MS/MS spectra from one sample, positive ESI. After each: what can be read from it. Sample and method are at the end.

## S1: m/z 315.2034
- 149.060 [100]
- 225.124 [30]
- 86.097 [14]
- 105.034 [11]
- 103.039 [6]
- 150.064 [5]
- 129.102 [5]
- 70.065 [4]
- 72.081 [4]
Best ion formula, uncertain: C14H27N4O4+. This ion alone may not settle the call. Confidence 0.63. Retention 1.9 min.
Peak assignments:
  225.124: C11H17N2O3+ loss of C3H10N2O
  149.060: C9H9O2+
  129.102: C6H13N2O+
  105.034: C7H5O+
  103.039: C4H7O3+
  86.097: C5H12N+
  72.081: C4H10N+
  70.065: C4H8N+

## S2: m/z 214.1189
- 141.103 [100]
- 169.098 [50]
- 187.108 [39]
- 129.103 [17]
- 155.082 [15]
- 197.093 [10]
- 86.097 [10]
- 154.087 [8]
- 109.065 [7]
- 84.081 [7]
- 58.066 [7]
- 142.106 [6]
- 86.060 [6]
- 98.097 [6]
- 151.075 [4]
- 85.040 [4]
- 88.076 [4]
[M+H]+ of C9H15N3O3; a weak lead is 2-[4-(2-methylpropyl)-2,5-dioxoimidazolidin-1-yl]acetamide, CC(C)CC1NC(=O)N(CC(N)=O)C1=O or something close to it. Confidence 0.51. Retention 1.9 min.
Structure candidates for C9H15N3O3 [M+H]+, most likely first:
  2-[4-(2-methylpropyl)-2,5-dioxoimidazolidin-1-yl]acetamide, CC(C)CC1NC(=O)N(CC(N)=O)C1=O: 0.23
  none of these: 0.77
Peak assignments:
  197.093: C9H13N2O3+ loss of NH3
  187.108: C8H15N2O3+ loss of HCN
  169.098: C8H13N2O2+ loss of CH3NO
  155.082: C7H11N2O2+ loss of C2H5NO
  154.087: C8H12NO2+ loss of CH4N2O
  141.103: C7H13N2O+ loss of C2H3NO2
  129.103: C6H13N2O+ loss of C3H3NO2
  109.065: C7H9O+
  98.097: C6H12N+
  88.076: C4H10NO+
  86.097: C5H12N+
  86.060: C4H8NO+
  85.040: C3H5N2O+
  84.081: C5H10N+
  58.066: C3H8N+

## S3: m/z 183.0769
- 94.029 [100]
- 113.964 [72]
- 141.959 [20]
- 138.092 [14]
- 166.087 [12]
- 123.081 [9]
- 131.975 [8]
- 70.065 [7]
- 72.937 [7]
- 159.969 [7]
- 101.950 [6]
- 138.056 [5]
Likely formula C8H10N2O3 ([M+H]+, ion C8H11N2O3+). Much of the strong signal is not assigned to this ion. Retention 1.3 min.

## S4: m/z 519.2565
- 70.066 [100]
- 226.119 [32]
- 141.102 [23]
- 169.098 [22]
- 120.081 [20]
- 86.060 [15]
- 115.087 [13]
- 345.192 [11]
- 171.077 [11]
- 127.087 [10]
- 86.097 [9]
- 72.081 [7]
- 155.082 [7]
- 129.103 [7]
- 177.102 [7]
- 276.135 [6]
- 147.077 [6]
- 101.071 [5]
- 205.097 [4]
Best ion formula, uncertain: C24H35N6O7+. Confidence 0.56. Retention 2.1 min.
Peak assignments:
  276.135: C14H18N3O3+
  226.119: C10H16N3O3+
  205.097: C11H13N2O2+
  177.102: C10H13N2O+
  171.077: C7H11N2O3+
  169.098: C8H13N2O2+
  155.082: C7H11N2O2+
  147.077: C5H11N2O3+
  141.102: C7H13N2O+
  129.103: C6H13N2O+
  127.087: C6H11N2O+
  120.081: C8H10N+
  115.087: C5H11N2O+
  101.071: C4H9N2O+
  86.097: C5H12N+
  86.060: C4H8NO+
  72.081: C4H10N+
  70.066: C4H8N+

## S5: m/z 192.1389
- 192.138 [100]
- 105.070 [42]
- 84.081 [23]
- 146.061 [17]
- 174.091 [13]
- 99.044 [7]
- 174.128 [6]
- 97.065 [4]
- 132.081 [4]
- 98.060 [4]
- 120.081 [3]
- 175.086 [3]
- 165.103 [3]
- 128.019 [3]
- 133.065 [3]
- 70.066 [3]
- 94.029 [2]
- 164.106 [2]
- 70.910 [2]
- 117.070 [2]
Likely formula C12H17NO ([M+H]+, ion C12H18NO+). Confidence 0.86. Retention 2.3 min.
Peak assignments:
  192.138: C12H18NO+ precursor
  174.128: C12H16N+ loss of H2O
  133.065: C9H9O+ loss of C3H9N
  132.081: C9H10N+ loss of C3H8O
  120.081: C8H10N+ loss of C4H8O
  117.070: C9H9+ loss of C3H9NO
  105.070: C8H9+ loss of C4H9NO
  98.060: C5H8NO+ loss of C7H10
  97.065: C6H9O+ loss of C6H9N
  94.029: C5H4NO+ loss of C7H14
  84.081: C5H10N+
  70.066: C4H8N+

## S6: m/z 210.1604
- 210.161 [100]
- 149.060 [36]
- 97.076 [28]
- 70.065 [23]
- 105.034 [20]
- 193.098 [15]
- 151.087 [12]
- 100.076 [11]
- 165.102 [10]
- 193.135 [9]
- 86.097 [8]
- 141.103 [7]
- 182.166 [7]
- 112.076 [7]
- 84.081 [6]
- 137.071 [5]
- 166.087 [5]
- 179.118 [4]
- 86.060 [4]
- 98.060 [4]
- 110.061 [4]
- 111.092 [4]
Best ion formula, uncertain: C11H20N3O+. This scan alone may not settle the call. Confidence 0.89. Retention 0.9 min.
Peak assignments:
  210.161: C11H20N3O+ precursor
  193.135: C11H17N2O+ loss of NH3
  182.166: C10H20N3+ loss of CO
  179.118: C10H15N2O+ loss of CH5N
  165.102: C9H13N2O+ loss of C2H7N
  151.087: C8H11N2O+ loss of C3H9N
  141.103: C7H13N2O+ loss of C4H7N
  137.071: C7H9N2O+ loss of C4H11N
  112.076: C6H10NO+ loss of C5H10N2
  111.092: C6H11N2+ loss of C5H9NO
  110.061: C6H8NO+
  105.034: C7H5O+
  100.076: C5H10NO+
  98.060: C5H8NO+
  97.076: C5H9N2+
  86.097: C5H12N+
  86.060: C4H8NO+
  84.081: C5H10N+
  70.065: C4H8N+

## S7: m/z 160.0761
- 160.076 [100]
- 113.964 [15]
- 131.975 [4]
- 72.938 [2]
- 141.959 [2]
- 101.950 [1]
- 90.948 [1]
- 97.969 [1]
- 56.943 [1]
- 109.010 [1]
Best ion formula, uncertain: C10H10NO+. This scan alone may not settle the call. Retention 1.9 min.

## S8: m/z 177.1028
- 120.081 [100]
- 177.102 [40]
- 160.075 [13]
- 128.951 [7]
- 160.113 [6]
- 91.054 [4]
The ion is C10H13N2O+. This scan alone may not settle the call. Confidence 0.98. Retention 1.9 min.
Peak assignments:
  177.102: C10H13N2O+ precursor
  160.075: C10H10NO+ loss of NH3
  120.081: C8H10N+ loss of C2H3NO
  91.054: C7H7+ loss of C3H6N2O

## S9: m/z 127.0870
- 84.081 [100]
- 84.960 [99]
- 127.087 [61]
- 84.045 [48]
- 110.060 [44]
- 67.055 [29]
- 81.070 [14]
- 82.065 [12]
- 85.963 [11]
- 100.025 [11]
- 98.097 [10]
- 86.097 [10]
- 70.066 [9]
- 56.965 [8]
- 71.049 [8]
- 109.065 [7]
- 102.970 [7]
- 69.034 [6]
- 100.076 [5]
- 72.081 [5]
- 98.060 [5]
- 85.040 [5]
Likely formula C6H10N2O ([M+H]+, ion C6H11N2O+). Confidence 0.78. Retention 1.0 min.
Peak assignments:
  127.087: C6H11N2O+ precursor
  110.060: C6H8NO+ loss of NH3
  100.076: C5H10NO+ loss of HCN
  98.060: C5H8NO+ loss of CH3N
  85.040: C3H5N2O+ loss of C3H6
  84.081: C5H10N+ loss of HNCO
  84.045: C4H6NO+ loss of C2H5N
  82.065: C5H8N+ loss of CH3NO
  72.081: C4H10N+ loss of C2HNO
  71.049: C4H7O+ loss of C2H4N2
  70.066: C4H8N+ loss of C2H3NO
  69.034: C4H5O+ loss of C2H6N2
  67.055: C5H7+ loss of CH4N2O

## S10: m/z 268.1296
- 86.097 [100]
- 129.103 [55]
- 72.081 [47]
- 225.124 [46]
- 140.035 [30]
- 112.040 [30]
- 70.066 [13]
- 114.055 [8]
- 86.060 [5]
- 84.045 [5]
Best ion formula, uncertain: C12H18N3O4+. This ion alone may not settle the call. Confidence 0.64. Retention 1.9 min.
Peak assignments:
  225.124: C11H17N2O3+ loss of HNCO
  140.035: C6H6NO3+
  129.103: C6H13N2O+
  114.055: C5H8NO2+
  112.040: C5H6NO2+
  86.097: C5H12N+
  86.060: C4H8NO+
  84.045: C4H6NO+
  72.081: C4H10N+
  70.066: C4H8N+

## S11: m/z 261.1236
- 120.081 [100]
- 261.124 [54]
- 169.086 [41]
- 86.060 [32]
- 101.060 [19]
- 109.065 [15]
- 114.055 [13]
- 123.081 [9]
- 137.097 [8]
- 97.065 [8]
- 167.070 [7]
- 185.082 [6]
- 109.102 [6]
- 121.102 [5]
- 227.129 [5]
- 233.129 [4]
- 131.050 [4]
[M+H]+ of C14H16N2O3; a weak lead is cyclo(Phe-4-Hyp), O=C1C(Cc2ccccc2)N=C(O)C2CC(O)CN12 or something close to it. Class: Carboxylic acids and derivatives. Confidence 0.54. Retention 2.3 min.
Structure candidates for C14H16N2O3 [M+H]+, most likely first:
  cyclo(Phe-4-Hyp), O=C1C(Cc2ccccc2)N=C(O)C2CC(O)CN12: 0.15
  cyclo(-L-Phe-D-6-Hyp), O=C1C(Cc2ccccc2)N=C(O)C2(O)CCCN12: 0.10
  none of these: 0.75
Peak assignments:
  261.124: C14H17N2O3+ precursor
  233.129: C13H17N2O2+ loss of CO
  169.086: C9H13O3+ loss of C5H4N2
  167.070: C9H11O3+ loss of C5H6N2
  137.097: C9H13O+
  131.050: C9H7O+
  123.081: C8H11O+
  121.102: C9H13+
  120.081: C8H10N+
  114.055: C5H8NO2+
  109.102: C8H13+
  109.065: C7H9O+
  101.060: C5H9O2+
  97.065: C6H9O+
  86.060: C4H8NO+

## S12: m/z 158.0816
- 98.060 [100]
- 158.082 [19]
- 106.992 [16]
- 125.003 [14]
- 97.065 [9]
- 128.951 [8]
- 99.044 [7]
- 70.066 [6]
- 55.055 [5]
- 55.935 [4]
Likely formula C7H11NO3 ([M+H]+, ion C7H12NO3+). Confidence 0.71. Retention 2.1 min.
Peak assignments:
  158.082: C7H12NO3+ precursor
  99.044: C5H7O2+ loss of C2H5NO
  98.060: C5H8NO+ loss of C2H4O2
  97.065: C6H9O+ loss of CH3NO2
  70.066: C4H8N+ loss of C3H4O3
  55.055: C4H7+

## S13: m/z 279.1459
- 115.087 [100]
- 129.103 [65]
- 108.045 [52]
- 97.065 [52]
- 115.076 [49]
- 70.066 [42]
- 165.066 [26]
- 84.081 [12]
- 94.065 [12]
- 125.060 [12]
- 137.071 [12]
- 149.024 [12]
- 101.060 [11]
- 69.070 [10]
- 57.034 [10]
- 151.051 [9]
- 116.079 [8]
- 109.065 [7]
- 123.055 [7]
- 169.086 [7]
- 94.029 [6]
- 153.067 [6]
Likely formula C13H18N4O3 ([M+H]+, ion C13H19N4O3+). Confidence 0.79. Retention 2.1 min.
Structure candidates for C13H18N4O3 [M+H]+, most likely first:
  Cn1cccc1C(=O)NCC(=O)N1CCCC1C(N)=O (in silico): 0.17
  none of these: 0.83
Peak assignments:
  169.086: C9H13O3+
  165.066: C8H9N2O2+
  153.067: C7H9N2O2+
  151.051: C7H7N2O2+
  149.024: C8H5O3+
  137.071: C7H9N2O+
  129.103: C6H13N2O+
  125.060: C7H9O2+
  123.055: C6H7N2O+
  115.087: C5H11N2O+
  115.076: C6H11O2+
  109.065: C7H9O+
  108.045: C6H6NO+
  101.060: C5H9O2+
  97.065: C6H9O+
  94.065: C6H8N+
  94.029: C5H4NO+
  84.081: C5H10N+
  70.066: C4H8N+
  69.070: C5H9+
  57.034: C3H5O+

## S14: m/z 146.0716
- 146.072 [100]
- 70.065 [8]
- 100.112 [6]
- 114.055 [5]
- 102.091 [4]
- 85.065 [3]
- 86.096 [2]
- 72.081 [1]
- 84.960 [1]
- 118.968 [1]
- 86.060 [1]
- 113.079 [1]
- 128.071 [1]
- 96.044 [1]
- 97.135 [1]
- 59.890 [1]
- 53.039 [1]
Small ions: 86.096 C5H12N+, 85.065 C5H9O+, 72.081 C4H10N+, 70.065 C4H8N+, 53.039 C4H5+. Formula: undetermined. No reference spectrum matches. Retention 1.4 min.

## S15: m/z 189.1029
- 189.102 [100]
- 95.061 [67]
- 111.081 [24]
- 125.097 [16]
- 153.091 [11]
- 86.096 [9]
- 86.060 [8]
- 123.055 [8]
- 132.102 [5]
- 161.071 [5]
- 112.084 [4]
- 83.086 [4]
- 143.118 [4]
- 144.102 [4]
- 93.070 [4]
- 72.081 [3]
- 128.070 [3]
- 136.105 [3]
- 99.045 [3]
Best ion formula, uncertain: C11H13N2O+. Confidence 0.55. Retention 0.7 min.
Peak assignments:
  189.102: C11H13N2O+ precursor
  161.071: C9H9N2O+ loss of C2H4
  123.055: C6H7N2O+ loss of C5H6
  111.081: C7H11O+ loss of C4H2N2
  95.061: C5H7N2+ loss of C6H6O
  93.070: C7H9+ loss of C4H4N2O
  86.060: C4H8NO+

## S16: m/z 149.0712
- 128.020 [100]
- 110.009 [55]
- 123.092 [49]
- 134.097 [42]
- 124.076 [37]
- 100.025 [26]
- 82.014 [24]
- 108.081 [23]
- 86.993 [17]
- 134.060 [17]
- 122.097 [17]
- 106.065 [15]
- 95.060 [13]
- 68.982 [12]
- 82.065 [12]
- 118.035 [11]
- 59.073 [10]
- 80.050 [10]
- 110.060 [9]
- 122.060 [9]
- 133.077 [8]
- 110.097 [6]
The ion is C8H9N2O+. This scan alone may not settle the call. Much of the strong signal is not assigned to this ion. Retention 0.9 min.

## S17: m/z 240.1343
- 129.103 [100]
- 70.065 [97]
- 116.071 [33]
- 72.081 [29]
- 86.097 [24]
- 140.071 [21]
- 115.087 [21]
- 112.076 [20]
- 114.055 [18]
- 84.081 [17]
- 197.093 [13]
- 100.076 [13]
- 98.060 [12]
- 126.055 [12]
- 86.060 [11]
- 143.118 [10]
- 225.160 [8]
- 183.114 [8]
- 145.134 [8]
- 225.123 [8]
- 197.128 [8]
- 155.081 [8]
Best ion formula, uncertain: C11H18N3O3+. Class: Carboxylic acids and derivatives. This scan alone may not settle the call. Confidence 0.89. Retention 0.7 min.
Peak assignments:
  197.128: C10H17N2O2+ loss of HNCO
  197.093: C9H13N2O3+ loss of C2H5N
  183.114: C9H15N2O2+ loss of C2H3NO
  155.081: C7H11N2O2+ loss of C4H7NO
  143.118: C7H15N2O+ loss of C4H3NO2
  140.071: C7H10NO2+
  129.103: C6H13N2O+
  126.055: C6H8NO2+
  116.071: C5H10NO2+
  115.087: C5H11N2O+
  114.055: C5H8NO2+
  112.076: C6H10NO+
  100.076: C5H10NO+
  98.060: C5H8NO+
  86.097: C5H12N+
  86.060: C4H8NO+
  84.081: C5H10N+
  72.081: C4H10N+
  70.065: C4H8N+

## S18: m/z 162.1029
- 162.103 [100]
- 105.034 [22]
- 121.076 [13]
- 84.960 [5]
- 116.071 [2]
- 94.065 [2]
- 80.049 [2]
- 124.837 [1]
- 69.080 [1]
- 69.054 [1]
Best ion formula, uncertain: C9H12N3+. Retention 1.2 min.

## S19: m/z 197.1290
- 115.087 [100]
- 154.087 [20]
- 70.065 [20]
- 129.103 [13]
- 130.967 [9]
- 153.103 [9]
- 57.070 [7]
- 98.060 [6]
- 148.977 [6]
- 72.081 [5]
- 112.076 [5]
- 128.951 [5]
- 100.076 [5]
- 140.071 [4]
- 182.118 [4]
Best ion formula, uncertain: C10H17N2O2+. Confidence 0.76. Retention 1.6 min.
Peak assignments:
  154.087: C8H12NO2+ loss of C2H5N
  153.103: C8H13N2O+ loss of C2H4O
  140.071: C7H10NO2+ loss of C3H7N
  129.103: C6H13N2O+ loss of C4H4O
  115.087: C5H11N2O+ loss of C5H6O
  112.076: C6H10NO+ loss of C4H7NO
  100.076: C5H10NO+ loss of C5H7NO
  98.060: C5H8NO+ loss of C5H9NO
  72.081: C4H10N+
  70.065: C4H8N+
  57.070: C4H9+

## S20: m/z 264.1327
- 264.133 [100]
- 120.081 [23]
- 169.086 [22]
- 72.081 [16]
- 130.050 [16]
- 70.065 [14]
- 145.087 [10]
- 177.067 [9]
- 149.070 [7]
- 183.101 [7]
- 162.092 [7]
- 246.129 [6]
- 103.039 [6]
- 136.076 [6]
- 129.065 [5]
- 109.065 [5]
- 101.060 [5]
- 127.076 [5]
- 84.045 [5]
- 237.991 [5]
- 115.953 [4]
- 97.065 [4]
Best ion formula, uncertain: C11H19N3NaO3+. This ion alone may not settle the call. Confidence 0.63. Retention 1.9 min.
Peak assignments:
  264.133: C11H19N3NaO3+ precursor
  183.101: C10H15O3+ loss of CH4N3Na
  177.067: C9H9N2O2+ loss of C2H10NNaO
  169.086: C9H13O3+ loss of C2H6N3Na
  162.092: C10H12NO+
  149.070: C8H9N2O+
  145.087: C7H13O3+
  136.076: C8H10NO+
  130.050: C5H8NO3+
  129.065: C5H9N2O2+
  127.076: C7H11O2+
  120.081: C8H10N+
  109.065: C7H9O+
  103.039: C4H7O3+
  101.060: C5H9O2+
  97.065: C6H9O+
  84.045: C4H6NO+
  72.081: C4H10N+
  70.065: C4H8N+

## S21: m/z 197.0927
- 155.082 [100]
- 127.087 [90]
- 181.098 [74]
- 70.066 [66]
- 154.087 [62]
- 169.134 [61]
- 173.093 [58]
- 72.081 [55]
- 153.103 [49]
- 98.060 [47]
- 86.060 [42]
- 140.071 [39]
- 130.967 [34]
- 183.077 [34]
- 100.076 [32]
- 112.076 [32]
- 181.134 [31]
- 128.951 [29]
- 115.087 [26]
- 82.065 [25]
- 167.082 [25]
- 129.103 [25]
Best ion formula, uncertain: C9H13N2O3+. Confidence 0.54. Retention 0.7 min.
Peak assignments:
  183.077: C8H11N2O3+ loss of CH2
  167.082: C8H11N2O2+ loss of CH2O
  155.082: C7H11N2O2+ loss of C2H2O
  154.087: C8H12NO2+ loss of HNCO
  153.103: C8H13N2O+ loss of CO2
  140.071: C7H10NO2+ loss of C2H3NO
  127.087: C6H11N2O+ loss of C3H2O2
  115.087: C5H11N2O+ loss of C4H2O2
  112.076: C6H10NO+ loss of C3H3NO2
  100.076: C5H10NO+ loss of C4H3NO2
  98.060: C5H8NO+ loss of C4H5NO2
  86.060: C4H8NO+
  82.065: C5H8N+
  72.081: C4H10N+
  70.066: C4H8N+

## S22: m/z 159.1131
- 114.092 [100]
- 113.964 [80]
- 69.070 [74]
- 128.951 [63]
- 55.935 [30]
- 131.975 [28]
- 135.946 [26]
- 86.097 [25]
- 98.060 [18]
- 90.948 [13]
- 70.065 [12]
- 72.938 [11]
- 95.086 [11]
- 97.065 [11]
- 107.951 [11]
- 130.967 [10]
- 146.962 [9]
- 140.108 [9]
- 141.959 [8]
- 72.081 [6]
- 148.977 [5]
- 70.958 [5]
The ion is C7H15N2O2+. Retention 1.1 min.

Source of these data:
Organism: Homo sapiens
Instrument: Q Exactive
Material: tooth crown (enamel and dentin)
Method: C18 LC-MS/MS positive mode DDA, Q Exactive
Treatment: hydrogen peroxide bleaching
Title: phase 3 300 human teeth samples
Keywords: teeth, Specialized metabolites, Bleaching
